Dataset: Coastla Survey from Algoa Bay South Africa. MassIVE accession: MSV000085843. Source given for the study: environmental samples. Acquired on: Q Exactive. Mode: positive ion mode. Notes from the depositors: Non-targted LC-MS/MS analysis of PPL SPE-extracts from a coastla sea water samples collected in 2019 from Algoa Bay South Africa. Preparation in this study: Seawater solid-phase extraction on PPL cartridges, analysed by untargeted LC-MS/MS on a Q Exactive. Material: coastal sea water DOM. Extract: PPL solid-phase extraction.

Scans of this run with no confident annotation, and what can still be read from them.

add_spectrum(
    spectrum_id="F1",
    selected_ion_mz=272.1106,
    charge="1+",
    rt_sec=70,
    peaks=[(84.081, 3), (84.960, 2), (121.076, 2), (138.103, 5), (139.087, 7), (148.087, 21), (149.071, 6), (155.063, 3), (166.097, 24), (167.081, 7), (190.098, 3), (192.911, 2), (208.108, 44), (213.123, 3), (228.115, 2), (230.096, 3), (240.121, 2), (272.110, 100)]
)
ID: Composition C10H19NNaO6+; not identified further. Another ion of the same compound would help confirm this.

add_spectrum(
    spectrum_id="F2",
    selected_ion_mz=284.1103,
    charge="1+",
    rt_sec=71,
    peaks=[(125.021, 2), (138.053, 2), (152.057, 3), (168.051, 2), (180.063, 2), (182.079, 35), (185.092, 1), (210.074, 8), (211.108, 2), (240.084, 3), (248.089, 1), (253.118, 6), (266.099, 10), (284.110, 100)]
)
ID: Tentative formulas, best first: C11H19NNaO6+ (score 0.14, explains 52%); C9H22N3O3S2+ (score 0.10, explains 63%).

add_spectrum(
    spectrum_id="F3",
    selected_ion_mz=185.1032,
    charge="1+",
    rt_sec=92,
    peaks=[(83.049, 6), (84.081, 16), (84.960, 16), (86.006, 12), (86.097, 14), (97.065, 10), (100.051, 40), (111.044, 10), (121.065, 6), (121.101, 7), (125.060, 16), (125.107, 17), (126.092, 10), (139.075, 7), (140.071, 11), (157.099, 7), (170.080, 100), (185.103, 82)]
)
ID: Likely formula C7H12N4O2 ([M+H]+, ion C7H13N4O2+). (p = 0.82).
Peaks:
83.049 C5H7O+ loss of C2H6N4O
84.081 C5H10N+ loss of C2H3N3O2
86.097 C5H12N+ loss of C2HN3O2
100.051 C3H6N3O+ loss of C4H7NO
170.080 C6H10N4O2+•
185.103 precursor

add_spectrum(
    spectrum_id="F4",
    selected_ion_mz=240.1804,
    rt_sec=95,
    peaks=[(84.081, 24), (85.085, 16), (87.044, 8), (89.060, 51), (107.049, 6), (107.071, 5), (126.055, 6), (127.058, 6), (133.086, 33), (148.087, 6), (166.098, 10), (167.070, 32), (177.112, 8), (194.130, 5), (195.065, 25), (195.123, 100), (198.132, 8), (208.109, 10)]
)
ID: Composition C10H26NO5+; not identified further. Class: Organooxygen compounds. This scan alone may not settle the call. (p = 0.93).
Peaks:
87.044 C4H7O2+ loss of C6H19NO3
89.060 C4H9O2+ loss of C6H17NO3
107.049 C7H7O+ loss of C3H19NO4
107.071 C4H11O3+ loss of C6H15NO2
177.112 C8H17O4+ loss of C2H9NO
195.123 C8H19O5+ loss of C2H7N

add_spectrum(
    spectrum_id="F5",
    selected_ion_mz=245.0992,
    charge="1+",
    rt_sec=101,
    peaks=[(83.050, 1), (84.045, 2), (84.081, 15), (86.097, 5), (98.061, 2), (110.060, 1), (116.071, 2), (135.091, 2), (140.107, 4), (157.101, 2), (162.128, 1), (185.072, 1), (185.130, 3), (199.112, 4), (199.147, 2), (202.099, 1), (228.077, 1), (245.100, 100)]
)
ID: Small ions: 157.101 C12H13+, 140.107 C8H14NO+, 110.060 C6H8NO+, 83.050 C5H7O+.

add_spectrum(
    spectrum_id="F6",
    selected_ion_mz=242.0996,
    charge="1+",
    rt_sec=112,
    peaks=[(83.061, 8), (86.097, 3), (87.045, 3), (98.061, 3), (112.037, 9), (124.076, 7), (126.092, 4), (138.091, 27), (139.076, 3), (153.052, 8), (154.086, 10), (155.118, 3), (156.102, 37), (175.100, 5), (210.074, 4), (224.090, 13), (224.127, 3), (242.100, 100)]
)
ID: Likely pantothenic acid, CC(C)(CO)C(O)C(=O)NCCC(=O)O (C9H17NO5, [M+Na]+). This scan alone may not settle the call. (p = 0.72).
Possible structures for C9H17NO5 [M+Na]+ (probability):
pantothenic acid, CC(C)(CO)C(O)C(=O)NCCC(=O)O, p=72%
other, p=28%
Peaks:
86.097 C5H12N+ loss of C4H5NaO5
87.045 C4H7O2+ loss of C5H10NNaO3
98.061 C5H8NO+ loss of C4H9NaO4
112.037 C3H7NNaO2+ loss of C6H10O3
124.076 C7H10NO+ loss of C2H7NaO4
126.092 C7H12NO+ loss of C2H5NaO4
138.091 C8H12NO+ loss of CH5NaO4
139.076 C8H11O2+ loss of CH6NNaO3
153.052 C6H10NaO3+ loss of C3H7NO2
154.086 C8H12NO2+ loss of CH5NaO3
156.102 C8H14NO2+ loss of CH3NaO3
210.074 C8H13NNaO4+ loss of CH4O
224.090 C9H15NNaO4+ loss of H2O
242.100 precursor

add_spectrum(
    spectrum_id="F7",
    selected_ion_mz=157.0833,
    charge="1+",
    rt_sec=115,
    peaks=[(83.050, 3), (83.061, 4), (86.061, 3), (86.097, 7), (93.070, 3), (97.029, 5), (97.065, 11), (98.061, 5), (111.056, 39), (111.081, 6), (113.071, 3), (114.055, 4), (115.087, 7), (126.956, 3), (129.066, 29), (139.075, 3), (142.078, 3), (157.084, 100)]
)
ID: Small ions: 129.066 C5H9N2O2+, 115.087 C5H11N2O+, 114.055 C5H8NO2+, 113.071 C5H9N2O+, 111.056 C5H7N2O+, 98.061 C5H8NO+, 97.029 C5H5O2+, 86.061 C4H8NO+, 83.061 C4H7N2+, 83.050 C5H7O+.

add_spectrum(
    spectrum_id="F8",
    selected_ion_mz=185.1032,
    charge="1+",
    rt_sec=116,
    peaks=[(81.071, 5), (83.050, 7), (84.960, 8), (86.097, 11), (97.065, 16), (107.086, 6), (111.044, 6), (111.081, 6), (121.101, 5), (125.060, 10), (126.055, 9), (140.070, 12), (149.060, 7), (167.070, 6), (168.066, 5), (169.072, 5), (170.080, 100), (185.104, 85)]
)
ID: Likely formula C7H12N4O2 ([M+H]+, ion C7H13N4O2+). (p = 0.84).
Peaks:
83.050 C5H7O+ loss of C2H6N4O
86.097 C5H12N+ loss of C2HN3O2
126.055 C6H8NO2+ loss of CH5N3
169.072 C6H9N4O2+ loss of CH4
170.080 C6H10N4O2+•
185.104 precursor
